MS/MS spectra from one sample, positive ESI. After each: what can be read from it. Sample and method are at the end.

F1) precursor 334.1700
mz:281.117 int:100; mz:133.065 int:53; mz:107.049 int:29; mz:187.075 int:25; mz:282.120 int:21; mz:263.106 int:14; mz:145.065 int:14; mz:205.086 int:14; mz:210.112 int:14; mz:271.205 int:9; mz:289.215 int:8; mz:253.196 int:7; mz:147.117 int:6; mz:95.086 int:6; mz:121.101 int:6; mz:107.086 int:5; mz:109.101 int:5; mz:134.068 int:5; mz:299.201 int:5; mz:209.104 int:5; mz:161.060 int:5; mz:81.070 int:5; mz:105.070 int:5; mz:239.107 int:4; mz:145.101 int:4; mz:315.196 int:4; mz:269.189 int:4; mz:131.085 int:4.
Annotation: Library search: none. No confident formula. By mass alone: 147.117 C11H15+, 109.101 C8H13+, 107.086 C8H11+, 95.086 C7H11+. It comes off at 2.7 min.

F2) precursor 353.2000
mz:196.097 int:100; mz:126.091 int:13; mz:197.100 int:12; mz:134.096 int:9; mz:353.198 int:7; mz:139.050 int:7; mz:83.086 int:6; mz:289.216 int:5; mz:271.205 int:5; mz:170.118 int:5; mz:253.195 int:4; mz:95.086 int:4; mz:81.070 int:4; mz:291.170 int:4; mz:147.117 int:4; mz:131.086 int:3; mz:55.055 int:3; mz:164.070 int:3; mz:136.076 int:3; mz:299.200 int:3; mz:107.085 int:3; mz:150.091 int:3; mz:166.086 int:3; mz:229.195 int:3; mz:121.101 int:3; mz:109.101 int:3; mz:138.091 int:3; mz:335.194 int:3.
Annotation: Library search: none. No confident formula. By mass alone: 134.096 C9H12N+, 83.086 C6H11+. It comes off at 2.7 min.

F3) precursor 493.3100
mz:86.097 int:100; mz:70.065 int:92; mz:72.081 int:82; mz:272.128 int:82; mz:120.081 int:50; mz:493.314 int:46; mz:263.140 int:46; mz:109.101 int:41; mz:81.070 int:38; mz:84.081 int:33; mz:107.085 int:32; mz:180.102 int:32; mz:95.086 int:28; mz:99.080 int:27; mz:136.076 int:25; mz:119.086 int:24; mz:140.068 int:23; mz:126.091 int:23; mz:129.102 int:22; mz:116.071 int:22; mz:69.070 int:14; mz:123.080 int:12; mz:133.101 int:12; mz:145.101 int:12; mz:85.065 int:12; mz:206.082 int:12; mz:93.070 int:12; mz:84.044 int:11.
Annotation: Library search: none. Formula candidates: C27H45N2O4S+, score 0.25. By mass alone: 145.101 C11H13+, 120.081 C8H10N+, 119.086 C9H11+, 116.071 C5H10NO2+, 109.101 C8H13+, 107.085 C8H11+, 95.086 C7H11+, 93.070 C7H9+, 86.097 C5H12N+, 84.081 C5H10N+, 84.044 C4H6NO+, 81.070 C6H9+, 72.081 C4H10N+, 70.065 C4H8N+, 69.070 C5H9+. It comes off at 2.7 min.

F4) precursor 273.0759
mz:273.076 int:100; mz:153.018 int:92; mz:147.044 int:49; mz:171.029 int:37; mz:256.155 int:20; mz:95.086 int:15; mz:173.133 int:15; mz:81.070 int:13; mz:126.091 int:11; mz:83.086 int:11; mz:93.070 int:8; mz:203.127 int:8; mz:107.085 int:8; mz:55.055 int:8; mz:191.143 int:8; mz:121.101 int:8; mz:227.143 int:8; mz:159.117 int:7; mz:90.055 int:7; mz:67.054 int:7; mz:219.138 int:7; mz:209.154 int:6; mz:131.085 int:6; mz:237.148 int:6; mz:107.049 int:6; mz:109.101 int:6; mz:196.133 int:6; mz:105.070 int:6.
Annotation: [M+H]+ of C15H12O5; a weak lead is Naringenin chalcone, O=C(C=Cc1ccc(O)cc1)c1c(O)cc(O)cc1O or something close to it. It comes off at 2.7 min.
Structure candidates for C15H12O5 [M+H]+, most likely first: Naringenin chalcone, O=C(C=Cc1ccc(O)cc1)c1c(O)cc(O)cc1O 0.36; something else 0.64
Assigned peaks: 273.076: C15H13O5+ (precursor); 171.029: C7H7O5+; 153.018: C7H5O4+; 147.044: C9H7O2+; 107.049: C7H7O+; 105.070: C8H9+; 93.070: C7H9+; 67.054: C5H7+; 55.055: C4H7+

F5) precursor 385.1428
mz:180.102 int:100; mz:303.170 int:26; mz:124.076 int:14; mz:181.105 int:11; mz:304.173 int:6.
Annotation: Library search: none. Formula candidates: C17H25N2O6S+, score 0.18. It comes off at 2.7 min.

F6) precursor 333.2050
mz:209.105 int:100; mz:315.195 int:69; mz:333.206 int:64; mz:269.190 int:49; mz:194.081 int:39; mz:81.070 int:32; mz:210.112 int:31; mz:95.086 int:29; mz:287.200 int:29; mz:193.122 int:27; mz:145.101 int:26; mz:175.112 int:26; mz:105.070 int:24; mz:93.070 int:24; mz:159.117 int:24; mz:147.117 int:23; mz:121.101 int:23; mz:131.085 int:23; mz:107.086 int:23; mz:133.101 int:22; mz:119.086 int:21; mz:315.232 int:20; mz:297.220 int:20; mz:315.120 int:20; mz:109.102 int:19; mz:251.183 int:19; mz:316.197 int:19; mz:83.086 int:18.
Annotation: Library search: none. No confident formula. Precursor loses H2O to 315.195, CH2O2 to 287.200, CH2O2 + H2O to 269.190. By mass alone: 159.117 C12H15+, 147.117 C11H15+, 145.101 C11H13+, 131.085 C10H11+, 119.086 C9H11+, 109.102 C8H13+, 107.086 C8H11+, 105.070 C8H9+, 95.086 C7H11+, 93.070 C7H9+, 83.086 C6H11+, 81.070 C6H9+. It comes off at 2.7 min.

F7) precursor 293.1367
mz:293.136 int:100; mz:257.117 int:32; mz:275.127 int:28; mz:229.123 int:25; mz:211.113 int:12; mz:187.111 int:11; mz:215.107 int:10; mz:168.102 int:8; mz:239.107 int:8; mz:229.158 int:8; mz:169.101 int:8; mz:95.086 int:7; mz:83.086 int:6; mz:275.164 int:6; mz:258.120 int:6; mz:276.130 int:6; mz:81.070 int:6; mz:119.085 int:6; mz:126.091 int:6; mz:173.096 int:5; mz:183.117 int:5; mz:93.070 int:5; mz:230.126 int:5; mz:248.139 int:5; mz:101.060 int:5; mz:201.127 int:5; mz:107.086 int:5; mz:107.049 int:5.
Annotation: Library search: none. No confident formula. Precursor loses H2O to 275.127, 2 H2O to 257.117, 3 H2O to 239.107. By mass alone: 169.101 C13H13+, 119.085 C9H11+, 107.086 C8H11+, 95.086 C7H11+, 93.070 C7H9+, 83.086 C6H11+, 81.070 C6H9+. It comes off at 2.7 min.

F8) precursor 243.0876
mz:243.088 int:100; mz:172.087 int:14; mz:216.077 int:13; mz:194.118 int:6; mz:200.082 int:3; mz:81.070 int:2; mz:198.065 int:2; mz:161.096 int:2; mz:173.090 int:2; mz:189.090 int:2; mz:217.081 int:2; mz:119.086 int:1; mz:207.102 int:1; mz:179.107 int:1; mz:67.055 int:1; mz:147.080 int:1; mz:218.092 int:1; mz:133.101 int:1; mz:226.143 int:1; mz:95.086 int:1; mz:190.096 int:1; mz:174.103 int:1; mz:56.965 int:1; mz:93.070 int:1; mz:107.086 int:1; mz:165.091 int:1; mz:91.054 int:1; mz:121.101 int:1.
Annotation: [M+H]+ of C12H10N4O2, probably lumichrome, Cc1cc2nc3[nH]c(=O)[nH]c(=O)c3nc2cc1C. It comes off at 2.7 min.
Structure candidates for C12H10N4O2 [M+H]+, most likely first: lumichrome, Cc1cc2nc3[nH]c(=O)[nH]c(=O)c3nc2cc1C 0.77; 8,9-dimethyl-1H-pyrimido[5,4-c]cinnoline-2,4-dione, Cc1cc2nnc3c(=O)[nH]c(=O)[nH]c3c2cc1C 0.05; something else 0.18
Assigned peaks: 243.088: C12H11N4O2+ (precursor); 216.077: C11H10N3O2+ (loss of HCN); 200.082: C11H10N3O+ (loss of HNCO); 198.065: C11H8N3O+ (loss of CH3NO); 189.090: C10H11N3O+•; 172.087: C10H10N3+ (loss of C2HNO2); 147.080: C10H11O+ (loss of C2N4O); 119.086: C9H11+; 91.054: C7H7+; 67.055: C5H7+

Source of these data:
Organism: Rattus norvegicus
MS platform: Q Exactive
Study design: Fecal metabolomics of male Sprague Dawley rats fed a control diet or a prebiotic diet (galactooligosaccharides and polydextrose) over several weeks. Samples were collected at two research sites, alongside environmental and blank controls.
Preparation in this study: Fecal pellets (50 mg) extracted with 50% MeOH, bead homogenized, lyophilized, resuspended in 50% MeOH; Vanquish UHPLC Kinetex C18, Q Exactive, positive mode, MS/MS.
Material: feces
Data set: ONR RatStudy
